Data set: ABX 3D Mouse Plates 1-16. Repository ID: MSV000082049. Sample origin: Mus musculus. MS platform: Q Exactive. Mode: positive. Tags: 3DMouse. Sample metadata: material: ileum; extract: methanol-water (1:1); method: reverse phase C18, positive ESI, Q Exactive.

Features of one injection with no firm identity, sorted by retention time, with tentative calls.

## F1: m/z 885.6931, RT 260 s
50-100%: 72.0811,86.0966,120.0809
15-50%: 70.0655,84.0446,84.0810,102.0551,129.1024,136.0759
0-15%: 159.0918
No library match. Formula: undetermined. Small ions: 120.0809 C8H10N+, 86.0966 C5H12N+, 84.0810 C5H10N+, 72.0811 C4H10N+, 70.0655 C4H8N+. Possible markers: 120.0809 (phenylalanine immonium), 86.0966 (leucine or isoleucine immonium), 84.0810 (lysine or pipecolate immonium).

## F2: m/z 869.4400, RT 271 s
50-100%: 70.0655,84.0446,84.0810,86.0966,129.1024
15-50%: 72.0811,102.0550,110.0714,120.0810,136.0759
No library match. Formula: undetermined. Small ions: 129.1024 C6H13N2O+, 86.0966 C5H12N+, 84.0810 C5H10N+, 84.0446 C4H6NO+, 70.0655 C4H8N+. Possible markers: 86.0966 (leucine or isoleucine immonium), 84.0810 (lysine or pipecolate immonium), 84.0446 (glutamate or glutamine fragment).

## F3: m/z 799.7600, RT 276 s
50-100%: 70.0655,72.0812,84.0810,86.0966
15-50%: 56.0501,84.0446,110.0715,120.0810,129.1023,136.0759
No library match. Formula: undetermined. Small ions: 120.0810 C8H10N+, 86.0966 C5H12N+, 84.0810 C5H10N+, 72.0812 C4H10N+, 70.0655 C4H8N+. Possible markers: 120.0810 (phenylalanine immonium), 86.0966 (leucine or isoleucine immonium), 84.0810 (lysine or pipecolate immonium).

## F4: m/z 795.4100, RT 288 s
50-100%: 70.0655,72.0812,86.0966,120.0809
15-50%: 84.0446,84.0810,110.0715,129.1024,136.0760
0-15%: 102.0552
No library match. Formula: undetermined. Small ions: 120.0809 C8H10N+, 86.0966 C5H12N+, 84.0810 C5H10N+, 72.0812 C4H10N+, 70.0655 C4H8N+. Possible markers: 120.0809 (phenylalanine immonium), 86.0966 (leucine or isoleucine immonium), 84.0810 (lysine or pipecolate immonium).

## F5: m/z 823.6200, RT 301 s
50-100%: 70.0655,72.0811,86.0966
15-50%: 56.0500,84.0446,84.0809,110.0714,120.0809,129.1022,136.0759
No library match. Formula: undetermined. Small ions: 120.0809 C8H10N+, 86.0966 C5H12N+, 84.0809 C5H10N+, 72.0811 C4H10N+, 70.0655 C4H8N+. Possible markers: 120.0809 (phenylalanine immonium), 86.0966 (leucine or isoleucine immonium), 84.0809 (lysine or pipecolate immonium).

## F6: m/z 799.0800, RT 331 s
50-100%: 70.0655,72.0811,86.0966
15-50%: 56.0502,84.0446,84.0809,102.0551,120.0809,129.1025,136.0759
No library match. Formula: undetermined. Small ions: 86.0966 C5H12N+, 84.0809 C5H10N+, 84.0446 C4H6NO+, 72.0811 C4H10N+, 70.0655 C4H8N+. Possible markers: 86.0966 (leucine or isoleucine immonium), 84.0809 (lysine or pipecolate immonium), 84.0446 (glutamate or glutamine fragment).

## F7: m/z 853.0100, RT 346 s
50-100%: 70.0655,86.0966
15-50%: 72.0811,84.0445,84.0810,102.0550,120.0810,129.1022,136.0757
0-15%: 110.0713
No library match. Formula: undetermined. Small ions: 120.0810 C8H10N+, 86.0966 C5H12N+, 84.0810 C5H10N+, 72.0811 C4H10N+, 70.0655 C4H8N+. Possible markers: 120.0810 (phenylalanine immonium), 86.0966 (leucine or isoleucine immonium), 84.0810 (lysine or pipecolate immonium).

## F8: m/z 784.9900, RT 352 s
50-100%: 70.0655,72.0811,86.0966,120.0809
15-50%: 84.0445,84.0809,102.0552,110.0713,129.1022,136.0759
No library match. Formula: undetermined. Small ions: 120.0809 C8H10N+, 86.0966 C5H12N+, 84.0809 C5H10N+, 72.0811 C4H10N+, 70.0655 C4H8N+. Possible markers: 120.0809 (phenylalanine immonium), 86.0966 (leucine or isoleucine immonium), 84.0809 (lysine or pipecolate immonium).

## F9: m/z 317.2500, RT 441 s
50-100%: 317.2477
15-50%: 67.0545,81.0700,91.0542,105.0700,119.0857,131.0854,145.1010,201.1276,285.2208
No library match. Formula: undetermined. Small ions: 105.0700 C8H9+, 91.0542 C7H7+, 81.0700 C6H9+, 67.0545 C5H7+. Possible markers: 91.0542 (benzyl or tropylium).

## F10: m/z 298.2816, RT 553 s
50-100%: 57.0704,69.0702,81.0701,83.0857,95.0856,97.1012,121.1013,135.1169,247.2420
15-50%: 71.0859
The ion is C19H37O2+. The selected precursor is its M+1 isotope peak.

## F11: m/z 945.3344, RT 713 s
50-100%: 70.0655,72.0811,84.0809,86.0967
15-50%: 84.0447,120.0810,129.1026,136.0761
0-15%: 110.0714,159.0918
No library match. Formula: undetermined. Small ions: 129.1026 C6H13N2O+, 86.0967 C5H12N+, 84.0809 C5H10N+, 72.0811 C4H10N+, 70.0655 C4H8N+. Possible markers: 86.0967 (leucine or isoleucine immonium), 84.0809 (lysine or pipecolate immonium), 70.0655 (proline immonium).
